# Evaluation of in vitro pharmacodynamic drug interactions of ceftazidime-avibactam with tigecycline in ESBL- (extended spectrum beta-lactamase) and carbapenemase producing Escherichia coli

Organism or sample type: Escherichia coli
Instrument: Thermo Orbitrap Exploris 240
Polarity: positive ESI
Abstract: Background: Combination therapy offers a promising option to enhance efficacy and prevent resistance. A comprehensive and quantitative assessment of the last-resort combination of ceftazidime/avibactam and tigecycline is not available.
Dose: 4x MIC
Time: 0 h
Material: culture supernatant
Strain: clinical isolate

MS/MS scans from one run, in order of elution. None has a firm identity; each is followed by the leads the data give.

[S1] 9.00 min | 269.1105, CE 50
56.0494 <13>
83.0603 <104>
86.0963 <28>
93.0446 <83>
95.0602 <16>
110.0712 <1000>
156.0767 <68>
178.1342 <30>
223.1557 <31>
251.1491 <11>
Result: The ion is C10H18N2NaO5+. This ion alone may not settle the call. The spectrum may be mixed.

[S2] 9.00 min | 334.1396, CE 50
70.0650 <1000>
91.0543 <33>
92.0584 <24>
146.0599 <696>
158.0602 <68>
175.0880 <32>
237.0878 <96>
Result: Ion C16H20N3O5+, likely [M+H]+ of C16H19N3O5; structure open. Estimated probability 0.87.
Chance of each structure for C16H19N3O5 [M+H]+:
O=C(O)C(CC1(O)C(=O)Nc2ccccc21)NC(=O)C1CCCN1 (in silico), p=0.16
none of these, p=0.84
Assigned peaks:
m/z 70.0650 C4H8N+
m/z 146.0599 C9H8NO+
m/z 158.0602 C10H8NO+
m/z 237.0878 C11H13N2O4+ loss of C5H7NO

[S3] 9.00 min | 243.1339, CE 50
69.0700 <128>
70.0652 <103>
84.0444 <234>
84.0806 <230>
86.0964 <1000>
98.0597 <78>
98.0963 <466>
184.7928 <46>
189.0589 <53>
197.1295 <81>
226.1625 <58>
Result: The ion is C11H19N2O4+. This scan alone may not settle the call. Estimated probability 0.97.
Assigned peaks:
m/z 69.0700 C5H9+
m/z 70.0652 C4H8N+
m/z 84.0444 C4H6NO+
m/z 84.0806 C5H10N+
m/z 86.0964 C5H12N+
m/z 98.0597 C5H8NO+
m/z 98.0963 C6H12N+

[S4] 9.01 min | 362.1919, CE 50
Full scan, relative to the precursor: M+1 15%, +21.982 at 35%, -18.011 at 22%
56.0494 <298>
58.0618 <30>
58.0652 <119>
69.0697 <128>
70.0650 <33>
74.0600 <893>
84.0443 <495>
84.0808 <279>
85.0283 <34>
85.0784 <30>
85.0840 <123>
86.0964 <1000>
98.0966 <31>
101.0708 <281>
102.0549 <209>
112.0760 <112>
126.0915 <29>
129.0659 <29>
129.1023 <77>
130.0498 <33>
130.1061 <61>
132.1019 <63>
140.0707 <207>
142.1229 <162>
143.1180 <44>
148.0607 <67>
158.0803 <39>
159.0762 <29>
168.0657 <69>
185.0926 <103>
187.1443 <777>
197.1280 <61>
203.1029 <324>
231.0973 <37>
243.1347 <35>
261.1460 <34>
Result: [M+H]+ of C15H27N3O7; a weak lead is Thr-Glu-Ile, CCC(C)C(NC(=O)C(CCC(=O)O)NC(=O)C(N)C(C)O)C(=O)O or something close to it. Estimated probability 0.51.
Chance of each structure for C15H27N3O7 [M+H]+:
Thr-Glu-Ile, CCC(C)C(NC(=O)C(CCC(=O)O)NC(=O)C(N)C(C)O)C(=O)O, p=0.17
Thr-Ile-Glu, CCC(C)C(NC(=O)C(N)C(C)O)C(=O)NC(CCC(=O)O)C(=O)O, p=0.03
none of these, p=0.80
Assigned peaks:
m/z 56.0494 C3H6N+
m/z 58.0652 C3H8N+
m/z 69.0697 C5H9+
m/z 74.0600 C3H8NO+
m/z 84.0443 C4H6NO+
m/z 84.0808 C5H10N+
m/z 86.0964 C5H12N+
m/z 101.0708 C4H9N2O+
m/z 102.0549 C4H8NO2+
m/z 112.0760 C6H10NO+
m/z 129.1023 C6H13N2O+
m/z 132.1019 C6H14NO2+
m/z 140.0707 C7H10NO2+
m/z 142.1229 C8H16NO+
m/z 143.1180 C7H15N2O+
m/z 148.0607 C5H10NO4+
m/z 168.0657 C8H10NO3+
m/z 185.0926 C8H13N2O3+
m/z 187.1443 C9H19N2O2+
m/z 197.1280 C10H17N2O2+
m/z 203.1029 C8H15N2O4+

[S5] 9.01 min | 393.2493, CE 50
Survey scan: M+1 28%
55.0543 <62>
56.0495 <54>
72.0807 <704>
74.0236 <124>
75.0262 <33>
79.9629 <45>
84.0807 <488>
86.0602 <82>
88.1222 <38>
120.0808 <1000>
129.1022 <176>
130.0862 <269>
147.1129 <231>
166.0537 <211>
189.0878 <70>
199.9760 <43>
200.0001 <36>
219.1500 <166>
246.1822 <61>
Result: [M+H]+ of C20H32N4O4; a weak lead is valylphenylalanyllysine, CC(C)C(N)C(=O)NC(Cc1ccccc1)C(=O)NC(CCCCN)C(=O)O or something close to it. Class: Polypeptides. Estimated probability 0.67.
Chance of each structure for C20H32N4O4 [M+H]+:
valylphenylalanyllysine, CC(C)C(N)C(=O)NC(Cc1ccccc1)C(=O)NC(CCCCN)C(=O)O, p=0.67
none of these, p=0.33
Assigned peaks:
m/z 55.0543 C4H7+
m/z 56.0495 C3H6N+
m/z 72.0807 C4H10N+
m/z 74.0236 C2H4NO2+
m/z 84.0807 C5H10N+
m/z 86.0602 C4H8NO+
m/z 120.0808 C8H10N+
m/z 129.1022 C6H13N2O+
m/z 130.0862 C6H12NO2+
m/z 147.1129 C6H15N2O2+
m/z 189.0878 C7H13N2O4+

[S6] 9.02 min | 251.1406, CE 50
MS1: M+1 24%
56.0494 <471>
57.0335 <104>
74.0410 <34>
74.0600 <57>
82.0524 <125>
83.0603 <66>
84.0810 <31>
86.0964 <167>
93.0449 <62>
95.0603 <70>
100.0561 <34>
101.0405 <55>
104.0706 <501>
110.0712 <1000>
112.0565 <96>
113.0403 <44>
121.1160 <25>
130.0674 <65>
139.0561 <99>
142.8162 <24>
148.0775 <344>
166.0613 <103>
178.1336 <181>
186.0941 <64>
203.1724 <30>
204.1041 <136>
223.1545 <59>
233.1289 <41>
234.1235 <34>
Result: Fragments with one fitting formula: 104.0706 C4H10NO2+, 95.0603 C5H7N2+, 93.0449 C5H5N2+, 86.0964 C5H12N+, 83.0603 C4H7N2+, 74.0600 C3H8NO+, 57.0335 C3H5O+, 56.0494 C3H6N+. Often a marker: 86.0964 (leucine or isoleucine immonium); isomers are possible. No formula scored well. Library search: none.

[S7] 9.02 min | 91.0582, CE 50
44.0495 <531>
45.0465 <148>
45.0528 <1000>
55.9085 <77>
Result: The ion is C3H8NO2+. What was isolated is the M+1 isotope of that ion.

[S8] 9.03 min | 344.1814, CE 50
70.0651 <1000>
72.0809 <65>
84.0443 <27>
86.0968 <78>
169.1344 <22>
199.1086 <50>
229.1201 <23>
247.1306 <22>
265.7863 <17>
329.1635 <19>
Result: Likely Pro-Val-Glu, CC(C)C(NC(=O)C1CCCN1)C(=O)NC(CCC(=O)O)C(=O)O or a close isomer (C15H25N3O6, [M+H]+). Estimated probability 0.72.
Chance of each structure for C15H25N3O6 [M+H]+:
Pro-Val-Glu, CC(C)C(NC(=O)C1CCCN1)C(=O)NC(CCC(=O)O)C(=O)O, p=0.72
none of these, p=0.28
Assigned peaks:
m/z 70.0651 C4H8N+
m/z 72.0809 C4H10N+
m/z 86.0968 C5H12N+

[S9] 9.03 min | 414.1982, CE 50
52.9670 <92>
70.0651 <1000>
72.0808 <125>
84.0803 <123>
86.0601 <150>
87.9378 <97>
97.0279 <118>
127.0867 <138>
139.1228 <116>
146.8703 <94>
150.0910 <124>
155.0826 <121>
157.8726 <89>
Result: Ion C17H28N5O7+, likely [M+H]+ of C17H27N5O7; structure open. This scan alone may not settle the call. Estimated probability 0.93.
Assigned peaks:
m/z 70.0651 C4H8N+
m/z 72.0808 C4H10N+
m/z 84.0803 C5H10N+
m/z 86.0601 C4H8NO+
m/z 97.0279 C5H5O2+
m/z 127.0867 C6H11N2O+
m/z 139.1228 C8H15N2+
m/z 150.0910 C9H12NO+

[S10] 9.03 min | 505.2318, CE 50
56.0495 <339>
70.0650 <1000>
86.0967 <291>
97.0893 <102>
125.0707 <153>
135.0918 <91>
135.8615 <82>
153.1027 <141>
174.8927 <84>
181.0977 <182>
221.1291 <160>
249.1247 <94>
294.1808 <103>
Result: Ion formula probably C21H37N4O8S+. Estimated probability 0.68.
Assigned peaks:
m/z 56.0495 C3H6N+
m/z 70.0650 C4H8N+
m/z 86.0967 C5H12N+
m/z 125.0707 C6H9N2O+
m/z 135.0918 C8H11N2+
m/z 153.1027 C8H13N2O+
m/z 181.0977 C9H13N2O2+
m/z 221.1291 C12H17N2O2+
m/z 294.1808 C15H24N3O3+

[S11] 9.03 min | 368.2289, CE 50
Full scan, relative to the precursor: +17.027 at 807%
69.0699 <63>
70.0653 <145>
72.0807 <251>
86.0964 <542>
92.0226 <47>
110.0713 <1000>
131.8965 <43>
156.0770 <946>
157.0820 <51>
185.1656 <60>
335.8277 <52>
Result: Ion C17H30N5O4+, likely [M+H]+ of C17H29N5O4; structure open. Class: Polypeptides. Estimated probability 0.99.
Chance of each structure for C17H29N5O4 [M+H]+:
CCC(C)C(N)C(=O)NC(C(=O)NC(Cc1cnc[nH]1)C(=O)O)C(C)C, p=0.30
CC(C)CC(N)C(=O)NC(C(=O)NC(Cc1cnc[nH]1)C(=O)O)C(C)C, p=0.03
none of these, p=0.67
Assigned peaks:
m/z 69.0699 C5H9+
m/z 70.0653 C4H8N+
m/z 72.0807 C4H10N+
m/z 86.0964 C5H12N+
m/z 110.0713 C5H8N3+
m/z 156.0770 C6H10N3O2+
m/z 185.1656 C10H21N2O+

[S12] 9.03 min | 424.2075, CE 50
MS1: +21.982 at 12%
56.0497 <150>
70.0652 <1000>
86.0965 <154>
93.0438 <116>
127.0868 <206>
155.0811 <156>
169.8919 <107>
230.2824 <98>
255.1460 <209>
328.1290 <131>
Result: Ion C20H30N3O7+, likely [M+H]+ of C20H29N3O7; structure open. This scan alone may not settle the call. Estimated probability 0.93.
Chance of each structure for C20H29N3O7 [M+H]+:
Ile-Glu-Tyr, CCC(C)C(N)C(=O)NC(CCC(=O)O)C(=O)NC(Cc1ccc(O)cc1)C(=O)O, p=0.48
Leu-Glu-Tyr, CC(C)CC(N)C(=O)NC(CCC(=O)O)C(=O)NC(Cc1ccc(O)cc1)C(=O)O, p=0.04
none of these, p=0.48
Assigned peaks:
m/z 56.0497 C3H6N+
m/z 70.0652 C4H8N+
m/z 86.0965 C5H12N+
m/z 93.0438 C5H5N2+
m/z 127.0868 C6H11N2O+
m/z 155.0811 C7H11N2O2+
m/z 255.1460 C13H21NO4+•
m/z 328.1290 C17H18N3O4+ loss of C3H12O3

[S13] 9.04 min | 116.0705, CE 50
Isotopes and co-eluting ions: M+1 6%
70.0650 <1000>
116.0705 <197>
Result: Ion C5H10NO2+, likely [M+H]+ of C5H9NO2; structure open. This scan alone may not settle the call. Estimated probability 0.83.
Chance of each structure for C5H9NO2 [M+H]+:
Proline, O=C(O)C1CCCN1, p=0.33
none of these, p=0.67
Assigned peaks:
m/z 70.0650 C4H8N+ loss of CH2O2
m/z 116.0705 precursor

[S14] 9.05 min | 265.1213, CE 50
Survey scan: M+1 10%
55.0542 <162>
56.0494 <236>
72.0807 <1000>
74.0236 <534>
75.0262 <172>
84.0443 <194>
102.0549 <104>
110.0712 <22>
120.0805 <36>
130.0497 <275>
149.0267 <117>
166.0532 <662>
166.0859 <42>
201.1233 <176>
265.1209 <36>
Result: [M+H]+ of C10H20N2O4S; a weak lead is CC(C)C(N)C(=O)NC(CC[S+](C)[O-])C(=O)O or something close to it. Class: Carboxylic acids and derivatives. Estimated probability 0.65.
Chance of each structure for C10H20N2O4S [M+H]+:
CC(C)C(N)C(=O)NC(CC[S+](C)[O-])C(=O)O, p=0.65
none of these, p=0.35
Assigned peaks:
m/z 55.0542 C4H7+
m/z 56.0494 C3H6N+
m/z 72.0807 C4H10N+
m/z 74.0236 C2H4NO2+
m/z 84.0443 C4H6NO+
m/z 102.0549 C4H8NO2+
m/z 130.0497 C5H8NO3+
m/z 149.0267 C5H9O3S+
m/z 166.0532 C5H12NO3S+ loss of C5H9NO
m/z 166.0859 C9H12NO2+ loss of CH9NO2S
m/z 201.1233 C9H17N2O3+ loss of CH4OS
m/z 265.1209 precursor

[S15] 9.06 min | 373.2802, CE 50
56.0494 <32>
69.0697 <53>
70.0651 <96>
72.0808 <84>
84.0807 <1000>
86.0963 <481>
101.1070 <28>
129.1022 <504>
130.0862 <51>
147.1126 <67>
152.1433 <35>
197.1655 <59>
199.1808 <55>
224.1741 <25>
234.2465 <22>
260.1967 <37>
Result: [M+H]+ of C18H36N4O4; a weak lead is Leu-Lys-Leu, CC(C)CC(N)C(=O)NC(CCCCN)C(=O)NC(CC(C)C)C(=O)O or something close to it. Class: Polypeptides. Estimated probability 0.52.
Assigned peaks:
m/z 69.0697 C5H9+
m/z 70.0651 C4H8N+
m/z 72.0808 C4H10N+
m/z 84.0807 C5H10N+
m/z 86.0963 C5H12N+
m/z 129.1022 C6H13N2O+
m/z 130.0862 C6H12NO2+
m/z 147.1126 C6H15N2O2+
m/z 197.1655 C11H21N2O+
m/z 199.1808 C11H23N2O+

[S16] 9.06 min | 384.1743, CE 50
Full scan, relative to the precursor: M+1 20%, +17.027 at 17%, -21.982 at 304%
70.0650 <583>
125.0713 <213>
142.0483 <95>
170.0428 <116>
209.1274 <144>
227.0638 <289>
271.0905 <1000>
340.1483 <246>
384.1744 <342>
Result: [M+Na]+ of C15H27N3O7; a weak lead is Thr-Ile-Glu, CCC(C)C(NC(=O)C(N)C(C)O)C(=O)NC(CCC(=O)O)C(=O)O or something close to it. Estimated probability 0.51.
Assigned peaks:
m/z 70.0650 C4H8N+
m/z 125.0713 C6H9N2O+
m/z 142.0483 C4H9NNaO3+
m/z 170.0428 C5H9NNaO4+
m/z 209.1274 C11H17N2O2+
m/z 227.0638 C7H12N2NaO5+
m/z 271.0905 C9H16N2NaO6+
m/z 340.1483 C13H23N3NaO6+ loss of C2H4O
m/z 384.1744 precursor
